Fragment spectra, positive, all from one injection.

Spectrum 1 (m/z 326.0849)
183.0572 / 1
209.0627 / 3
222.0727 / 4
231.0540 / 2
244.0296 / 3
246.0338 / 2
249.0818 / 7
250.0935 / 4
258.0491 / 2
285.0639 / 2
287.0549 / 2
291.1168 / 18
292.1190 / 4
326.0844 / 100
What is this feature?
Tentatively Midazolam, Cc1ncc2n1-c1ccc(Cl)cc1C(c1ccccc1F)=NC2 (C18H13ClFN3, [M+H]+). A better scan would help confirm this. Estimated probability 0.53. Retention 3.9 min.
Peaks: 326.0844: precursor | 249.0818: C16H10FN2+ (C2H4ClN lost) | 244.0296: C14H8ClFN+ (C4H6N2 lost)
Ranked candidates for C18H13ClFN3 [M+H]+: 0.53 Midazolam, Cc1ncc2n1-c1ccc(Cl)cc1C(c1ccccc1F)=NC2 | 0.47 none of these

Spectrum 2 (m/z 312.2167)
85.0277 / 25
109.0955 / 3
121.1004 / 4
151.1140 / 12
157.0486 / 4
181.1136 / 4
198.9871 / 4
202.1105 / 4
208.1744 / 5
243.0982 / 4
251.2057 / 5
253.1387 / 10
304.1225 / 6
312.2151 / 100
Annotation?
The ion is C17H30NO4+. Retention 3.9 min.

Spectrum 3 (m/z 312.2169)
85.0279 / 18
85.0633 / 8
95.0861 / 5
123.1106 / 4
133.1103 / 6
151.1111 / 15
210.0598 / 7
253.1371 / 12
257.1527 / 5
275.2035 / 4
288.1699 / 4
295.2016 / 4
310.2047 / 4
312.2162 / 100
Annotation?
Ion C17H30NO4+, likely [M+H]+ of C17H29NO4; structure open. Retention 3.9 min.

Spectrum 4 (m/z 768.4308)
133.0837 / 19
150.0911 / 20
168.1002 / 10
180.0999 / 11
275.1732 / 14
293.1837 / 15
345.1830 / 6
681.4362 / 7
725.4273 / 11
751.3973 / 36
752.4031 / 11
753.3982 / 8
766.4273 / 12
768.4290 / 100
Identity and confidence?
Precursor loses HNCO to 725.4273. No confident formula. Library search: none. Retention 3.9 min.

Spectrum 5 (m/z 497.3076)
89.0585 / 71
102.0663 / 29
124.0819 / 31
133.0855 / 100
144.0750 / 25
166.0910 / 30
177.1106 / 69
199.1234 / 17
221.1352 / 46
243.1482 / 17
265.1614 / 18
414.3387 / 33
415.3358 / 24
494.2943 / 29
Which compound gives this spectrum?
Low-mass fragments fit 144.0750 C5H10N3O2+, 89.0585 C4H9O2+. No confident formula. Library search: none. Retention 3.9 min.

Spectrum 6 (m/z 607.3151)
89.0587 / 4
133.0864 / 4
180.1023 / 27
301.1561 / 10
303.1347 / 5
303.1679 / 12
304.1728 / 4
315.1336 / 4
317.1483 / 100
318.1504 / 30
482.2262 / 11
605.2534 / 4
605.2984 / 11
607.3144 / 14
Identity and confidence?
Ion C33H43N4O7+, likely [M+H]+ of C33H42N4O7; structure open. Likely class: Tetrapyrroles and derivatives. A better scan would help confirm this. Estimated probability 0.78. Retention 4.0 min.
Peaks: 607.3144: precursor | 317.1483: C17H21N2O4+ | 315.1336: C17H19N2O4+ | 303.1679: C17H23N2O3+ | 301.1561: C22H21O+ | 180.1023: C10H14NO2+

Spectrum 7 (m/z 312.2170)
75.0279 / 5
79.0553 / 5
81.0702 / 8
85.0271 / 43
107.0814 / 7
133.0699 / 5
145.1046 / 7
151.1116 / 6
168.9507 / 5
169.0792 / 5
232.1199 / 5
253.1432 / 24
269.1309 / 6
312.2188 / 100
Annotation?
Precursor loses C3H9N to 253.1432. Low-mass fragments fit 81.0702 C6H9+. Formula candidates: C17H30NO4+ (score 0.27, explains 32%). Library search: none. Retention 4.0 min.

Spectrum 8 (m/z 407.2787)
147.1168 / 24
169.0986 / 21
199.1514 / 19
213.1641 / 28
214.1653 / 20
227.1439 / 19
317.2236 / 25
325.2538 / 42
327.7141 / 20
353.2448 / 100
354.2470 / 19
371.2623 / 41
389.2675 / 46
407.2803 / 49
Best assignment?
The ion is C24H39O5+. Retention 4.0 min.

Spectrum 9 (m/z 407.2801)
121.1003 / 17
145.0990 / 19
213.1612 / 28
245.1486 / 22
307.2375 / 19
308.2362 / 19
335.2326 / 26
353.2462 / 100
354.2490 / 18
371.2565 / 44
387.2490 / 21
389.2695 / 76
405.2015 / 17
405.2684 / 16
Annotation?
The ion is C24H39O5+. Retention 4.0 min.

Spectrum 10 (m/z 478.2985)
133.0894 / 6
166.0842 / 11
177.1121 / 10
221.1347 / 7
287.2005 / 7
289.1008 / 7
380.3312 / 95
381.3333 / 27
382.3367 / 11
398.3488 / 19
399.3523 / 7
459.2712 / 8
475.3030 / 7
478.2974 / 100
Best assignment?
Ion formula probably C27H44NO4S+. Estimated probability 0.53. Retention 4.1 min.
Peaks: 478.2974: precursor | 380.3312: C27H42N+ (H2O4S lost) | 221.1347: C14H21S+ | 166.0842: C9H12NO2+

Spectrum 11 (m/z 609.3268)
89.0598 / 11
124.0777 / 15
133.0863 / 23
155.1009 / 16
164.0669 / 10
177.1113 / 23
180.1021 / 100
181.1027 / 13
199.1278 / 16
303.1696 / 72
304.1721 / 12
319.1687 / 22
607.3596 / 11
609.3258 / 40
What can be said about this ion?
Ion C33H45N4O7+, likely [M+H]+ of C33H44N4O7; structure open. Estimated probability 0.75. Retention 4.1 min.
Peaks: 609.3258: precursor | 319.1687: C22H23O2+ | 303.1696: C17H23N2O3+ | 180.1021: C10H14NO2+

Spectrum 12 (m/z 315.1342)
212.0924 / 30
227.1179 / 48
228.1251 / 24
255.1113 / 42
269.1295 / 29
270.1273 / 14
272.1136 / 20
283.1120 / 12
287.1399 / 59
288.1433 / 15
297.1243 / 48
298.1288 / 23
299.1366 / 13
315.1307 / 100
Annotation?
Ion C17H19N2O4+, likely [M+H]+ of C17H18N2O4; structure open. Estimated probability 0.82. Retention 4.1 min.
Peaks: 315.1307: precursor | 297.1243: C17H17N2O3+ (H2O lost) | 287.1399: C16H19N2O3+ (CO lost) | 255.1113: C15H15N2O2+ (C2H4O2 lost) | 227.1179: C14H15N2O+ (C3H4O3 lost) | 212.0924: C10H14NO4+
Ranked candidates for C17H18N2O4 [M+H]+: 0.09 C=CC1=C(C)C(=O)NC1=Cc1[nH]c(C=O)c(CCC(=O)O)c1C | 0.06 C=CC1=C(C)C(=Cc2[nH]c(C=O)c(CCC(=O)O)c2C)NC1=O | 0.85 none of these

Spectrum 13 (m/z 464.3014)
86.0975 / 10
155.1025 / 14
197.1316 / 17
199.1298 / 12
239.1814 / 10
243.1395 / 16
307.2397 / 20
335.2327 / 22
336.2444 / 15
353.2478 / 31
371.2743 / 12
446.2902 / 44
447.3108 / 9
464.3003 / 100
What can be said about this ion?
Ion formula probably C26H42NO6+. Retention 4.1 min.

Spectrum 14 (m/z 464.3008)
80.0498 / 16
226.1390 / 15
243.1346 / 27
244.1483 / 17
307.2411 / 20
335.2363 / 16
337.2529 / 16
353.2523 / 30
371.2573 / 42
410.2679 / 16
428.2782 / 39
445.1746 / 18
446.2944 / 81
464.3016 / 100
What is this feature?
Ion formula probably C26H42NO6+. Retention 4.1 min.

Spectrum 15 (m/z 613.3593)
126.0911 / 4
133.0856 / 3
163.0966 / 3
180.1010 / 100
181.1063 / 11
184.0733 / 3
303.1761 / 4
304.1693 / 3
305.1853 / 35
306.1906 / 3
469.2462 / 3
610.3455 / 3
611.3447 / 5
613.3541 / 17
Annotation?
Ion formula probably C33H49N4O7+. Estimated probability 0.70. Retention 4.2 min.
Peaks: 613.3541: precursor | 305.1853: C17H25N2O3+ | 180.1010: C10H14NO2+ | 126.0911: C7H12NO+

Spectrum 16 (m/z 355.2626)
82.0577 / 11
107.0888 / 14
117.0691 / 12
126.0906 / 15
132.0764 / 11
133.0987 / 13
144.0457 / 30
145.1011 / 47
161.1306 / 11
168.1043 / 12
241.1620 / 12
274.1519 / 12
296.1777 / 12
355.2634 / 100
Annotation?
Ion formula probably C24H35O2+. Retention 4.2 min.

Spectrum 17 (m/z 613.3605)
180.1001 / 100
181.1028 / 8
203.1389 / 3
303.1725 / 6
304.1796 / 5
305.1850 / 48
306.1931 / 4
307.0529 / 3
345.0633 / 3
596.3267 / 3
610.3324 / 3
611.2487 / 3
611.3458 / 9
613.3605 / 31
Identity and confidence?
Ion formula probably C33H49N4O7+. Estimated probability 0.70. Retention 4.2 min.
Peaks: 613.3605: precursor | 305.1850: C17H25N2O3+ | 304.1796: C20H22N3+ | 303.1725: C22H23O+ | 180.1001: C10H14NO2+

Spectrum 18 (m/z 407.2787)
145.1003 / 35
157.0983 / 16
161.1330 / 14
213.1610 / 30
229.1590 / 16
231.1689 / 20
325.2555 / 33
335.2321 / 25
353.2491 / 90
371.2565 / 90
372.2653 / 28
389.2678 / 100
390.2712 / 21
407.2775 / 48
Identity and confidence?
Likely 3-alpha-7-beta-12-keto, CC(CCC(=O)O)C1CCC2C3C(O)CC4CC(O)CCC4(C)C3CC(=O)C12C or a close isomer (C24H38O5, [M+H]+). Likely class: Steroids and steroid derivatives. Estimated probability 0.73. Retention 4.2 min.
Peaks: 407.2775: precursor | 389.2678: C24H37O4+ (H2O lost) | 371.2565: C24H35O3+ (2 H2O lost) | 229.1590: C16H21O+ | 213.1610: C16H21+ | 161.1330: C12H17+ | 145.1003: C11H13+
Ranked candidates for C24H38O5 [M+H]+: 0.23 3-alpha-7-beta-12-keto, CC(CCC(=O)O)C1CCC2C3C(O)CC4CC(O)CCC4(C)C3CC(=O)C12C | 0.09 CC(CCC(=O)O)C1CCC2C3C(=O)CC4CC(O)CCC4(C)C3C(O)CC12C | 0.08 3alpha,12beta-Dihydroxy-11-oxo-5beta-cholan-24-oic Acid, CC(CCC(=O)O)C1CCC2C3CCC4CC(O)CCC4(C)C3C(=O)C(O)C12C | 0.03 CC(CCC(=O)O)C1CC(=O)C2C3CCC4CC(O)CCC4(C)C3CC(O)C12C | 0.57 none of these

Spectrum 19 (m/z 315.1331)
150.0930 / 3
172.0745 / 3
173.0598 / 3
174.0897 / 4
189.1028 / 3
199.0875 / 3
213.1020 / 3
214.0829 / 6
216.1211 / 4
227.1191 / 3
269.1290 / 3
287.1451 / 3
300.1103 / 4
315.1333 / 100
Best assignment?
Ion C17H19N2O4+, likely [M+H]+ of C17H18N2O4; structure open. Retention 4.2 min.

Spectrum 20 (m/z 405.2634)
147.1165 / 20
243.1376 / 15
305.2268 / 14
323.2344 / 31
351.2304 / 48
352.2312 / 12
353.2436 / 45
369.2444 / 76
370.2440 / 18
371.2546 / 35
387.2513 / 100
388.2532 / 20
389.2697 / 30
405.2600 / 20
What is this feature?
Ion C24H37O5+, likely [M+H]+ of C24H36O5; structure open. Retention 4.2 min.

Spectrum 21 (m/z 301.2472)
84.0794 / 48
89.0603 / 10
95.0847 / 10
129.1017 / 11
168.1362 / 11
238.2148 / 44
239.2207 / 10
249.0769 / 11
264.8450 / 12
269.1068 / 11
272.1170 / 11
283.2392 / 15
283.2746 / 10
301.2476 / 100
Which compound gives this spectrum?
Ion formula probably C16H33N2O3+. Retention 4.3 min.

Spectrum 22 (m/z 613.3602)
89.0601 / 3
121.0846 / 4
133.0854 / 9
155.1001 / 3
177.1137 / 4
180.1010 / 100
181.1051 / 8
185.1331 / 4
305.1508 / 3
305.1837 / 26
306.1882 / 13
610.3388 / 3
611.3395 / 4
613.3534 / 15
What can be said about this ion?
Ion formula probably C33H49N4O7+. A better scan would help confirm this. Estimated probability 0.72. Retention 4.3 min.
Peaks: 613.3534: precursor | 305.1837: C17H25N2O3+ | 180.1010: C10H14NO2+

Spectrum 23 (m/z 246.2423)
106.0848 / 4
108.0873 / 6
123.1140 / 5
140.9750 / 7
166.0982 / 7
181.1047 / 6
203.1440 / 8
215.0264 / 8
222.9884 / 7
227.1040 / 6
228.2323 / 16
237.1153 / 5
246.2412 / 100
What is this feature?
Ion C14H32NO2+, likely [M+H]+ of C14H31NO2; structure open. Retention 4.3 min.

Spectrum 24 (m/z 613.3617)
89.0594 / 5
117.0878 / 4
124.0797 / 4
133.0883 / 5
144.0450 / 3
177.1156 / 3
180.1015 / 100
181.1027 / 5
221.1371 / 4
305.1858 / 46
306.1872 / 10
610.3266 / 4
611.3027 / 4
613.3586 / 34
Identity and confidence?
Ion formula probably C33H49N4O7+. Estimated probability 0.70. Retention 4.3 min.
Peaks: 613.3586: precursor | 305.1858: C17H25N2O3+ | 180.1015: C10H14NO2+

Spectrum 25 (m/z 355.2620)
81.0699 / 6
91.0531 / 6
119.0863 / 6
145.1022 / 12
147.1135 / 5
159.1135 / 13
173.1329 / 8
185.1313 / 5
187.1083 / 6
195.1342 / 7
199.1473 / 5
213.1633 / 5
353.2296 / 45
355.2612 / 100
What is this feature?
Ion formula probably C24H35O2+. Retention 4.3 min.

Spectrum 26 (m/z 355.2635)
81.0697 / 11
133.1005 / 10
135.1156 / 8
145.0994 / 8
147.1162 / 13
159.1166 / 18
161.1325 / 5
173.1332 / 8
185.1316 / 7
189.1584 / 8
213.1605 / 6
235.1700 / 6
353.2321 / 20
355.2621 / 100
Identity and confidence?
Ion formula probably C24H35O2+. Retention 4.3 min.

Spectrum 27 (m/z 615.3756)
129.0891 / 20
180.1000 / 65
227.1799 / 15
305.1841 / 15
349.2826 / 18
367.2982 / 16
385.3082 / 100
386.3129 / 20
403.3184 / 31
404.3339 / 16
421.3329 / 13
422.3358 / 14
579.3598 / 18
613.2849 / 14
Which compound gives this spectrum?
The ion is C32H55O11+. A better scan would help confirm this. Retention 4.3 min.

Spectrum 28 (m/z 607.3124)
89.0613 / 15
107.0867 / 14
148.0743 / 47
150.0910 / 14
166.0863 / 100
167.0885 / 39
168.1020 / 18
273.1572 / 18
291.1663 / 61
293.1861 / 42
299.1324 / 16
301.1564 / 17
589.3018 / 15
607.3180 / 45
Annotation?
Ion C33H43N4O7+, likely [M+H]+ of C33H42N4O7; structure open. Estimated probability 0.71. Retention 4.3 min.
Peaks: 589.3018: C33H41N4O6+ (H2O lost) | 301.1564: C22H21O+ | 299.1324: C12H19N4O5+ | 273.1572: C16H21N2O2+ | 168.1020: C9H14NO2+ | 166.0863: C9H12NO2+ | 150.0910: C9H12NO+ | 148.0743: C9H10NO+

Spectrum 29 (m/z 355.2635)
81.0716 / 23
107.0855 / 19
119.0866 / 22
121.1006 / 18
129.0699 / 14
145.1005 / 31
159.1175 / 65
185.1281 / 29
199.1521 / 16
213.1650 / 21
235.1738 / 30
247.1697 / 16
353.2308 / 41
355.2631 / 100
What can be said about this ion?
Ion formula probably C24H35O2+. Retention 4.3 min.

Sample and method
Organism or sample type: Homo sapiens
Instrument: maXis
Study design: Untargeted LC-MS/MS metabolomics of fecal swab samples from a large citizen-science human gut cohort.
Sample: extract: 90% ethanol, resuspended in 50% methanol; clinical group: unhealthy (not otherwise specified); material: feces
Study: AmericanGut3K dataset
Keywords: Fecal
